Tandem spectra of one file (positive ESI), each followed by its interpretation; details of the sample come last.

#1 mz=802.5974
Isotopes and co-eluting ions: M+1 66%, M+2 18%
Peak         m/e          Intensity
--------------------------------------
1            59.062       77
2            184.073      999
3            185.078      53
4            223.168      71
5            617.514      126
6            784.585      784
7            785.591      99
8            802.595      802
Likely formula C44H84NO9P ([M+H]+, ion C44H85NO9P+). Class: Glycerophospholipids. RT = 300 s CE 20.
Annotated peaks: 802.595 C44H85NO9P+ precursor; 784.585 C44H83NO8P+; 617.514 C39H69O5+; 184.073 C5H15NO4P+

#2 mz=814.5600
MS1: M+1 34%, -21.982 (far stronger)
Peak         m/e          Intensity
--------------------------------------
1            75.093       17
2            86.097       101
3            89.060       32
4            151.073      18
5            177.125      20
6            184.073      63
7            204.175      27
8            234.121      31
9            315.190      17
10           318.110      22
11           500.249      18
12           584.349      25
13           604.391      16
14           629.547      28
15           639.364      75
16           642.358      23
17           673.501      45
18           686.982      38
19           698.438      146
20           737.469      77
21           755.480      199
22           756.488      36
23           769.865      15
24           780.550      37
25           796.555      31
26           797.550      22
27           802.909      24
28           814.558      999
Ion formula probably C42H82NNaO10P+. RT = 301 s CE 20.
Annotated peaks: 814.558 C42H82NNaO10P+ precursor; 755.480 C39H73NaO10P+; 698.438 C35H66NNaO9P+; 629.547 C39H74NaO4+; 204.175 C14H22N+; 177.125 C10H18NaO+; 151.073 C7H12NaO2+; 86.097 C5H12N+

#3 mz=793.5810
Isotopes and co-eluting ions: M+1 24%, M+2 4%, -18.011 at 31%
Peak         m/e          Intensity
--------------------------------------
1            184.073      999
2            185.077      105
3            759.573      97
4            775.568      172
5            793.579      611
Likely the lipid PC 34:1;O2 (C42H82NO10P, [M+H]+). The selected precursor is its M+1 isotope peak. RT = 301 s CE 20.

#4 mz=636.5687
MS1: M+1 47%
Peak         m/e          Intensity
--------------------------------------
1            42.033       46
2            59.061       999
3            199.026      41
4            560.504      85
Low-mass fragments fit 59.061 C2H7N2+. Tentative formulas, best first: C38H74N3O4+ (60% of fragment height). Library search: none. RT = 310 s CE 20.

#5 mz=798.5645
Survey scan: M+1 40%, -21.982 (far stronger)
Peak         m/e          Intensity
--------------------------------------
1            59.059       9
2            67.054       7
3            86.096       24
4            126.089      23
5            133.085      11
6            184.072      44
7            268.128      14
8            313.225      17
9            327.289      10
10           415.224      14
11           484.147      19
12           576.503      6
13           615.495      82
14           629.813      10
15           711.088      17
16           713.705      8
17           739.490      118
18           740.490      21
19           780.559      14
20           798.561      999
A weak lead: PC 34:1;O, C42H82NO9P, [M+Na]+. RT = 312 s CE 20.
Annotated peaks: 798.561 C42H82NNaO9P+ precursor; 739.490 C39H73NaO9P+; 615.495 C37H68NaO5+; 327.289 C20H39O3+; 126.089 C5H13NNaO+; 86.096 C5H12N+; 67.054 C5H7+

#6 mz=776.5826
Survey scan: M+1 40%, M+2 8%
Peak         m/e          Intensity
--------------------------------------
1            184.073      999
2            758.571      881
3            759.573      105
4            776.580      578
Ion formula probably C42H83NO9P+. Another ion of the same compound would help confirm this. RT = 312 s CE 20.
Annotated peaks: 776.580 C42H83NO9P+ precursor; 758.571 C42H81NO8P+; 184.073 C5H15NO4P+

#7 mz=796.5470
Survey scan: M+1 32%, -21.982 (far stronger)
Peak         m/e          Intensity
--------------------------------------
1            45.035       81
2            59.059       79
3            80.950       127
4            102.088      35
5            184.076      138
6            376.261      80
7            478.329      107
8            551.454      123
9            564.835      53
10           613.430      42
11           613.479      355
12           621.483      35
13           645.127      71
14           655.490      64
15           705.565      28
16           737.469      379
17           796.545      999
Ion formula probably C42H80NNaO9P+. RT = 320 s CE 20.
Annotated peaks: 796.545 C42H80NNaO9P+ precursor; 551.454 C32H65NaO3P+; 478.329 C24H49NO6P+; 184.076 C12H10NO+

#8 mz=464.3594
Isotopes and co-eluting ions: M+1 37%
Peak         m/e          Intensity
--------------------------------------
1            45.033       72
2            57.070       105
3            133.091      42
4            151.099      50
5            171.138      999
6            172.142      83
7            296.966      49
Likely Tetraethylene glycol di(2-ethylhexanoate), CCCCC(CC)C(=O)OCCOCCOCCOCCOC(=O)C(CC)CCCC or a close isomer (C24H46O7, [M+NH4]+). RT = 321 s CE 20.
Annotated peaks: 171.138 C10H19O2+; 57.070 C4H9+; 45.033 C2H5O+
Chance of each structure for C24H46O7 [M+NH4]+: Tetraethylene glycol di(2-ethylhexanoate), CCCCC(CC)C(=O)OCCOCCOCCOCCOC(=O)C(CC)CCCC: 37%; something else: 63%

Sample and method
Study organism: Mesocricetus auratus
Instrument: Agilent 6545 QTOF
Sample metadata: material: Brain; chromatography: Reversed phase; Agilent InfinityLab Poroshell 120 EC-C18 (100 x 3mm,2.7um)
Data set: Advanced Lipidomics Using UHPLC-ESI-QTOF-MS/MS Reveals Novel Lipids in Hibernating Syrian Hamsters
Accession: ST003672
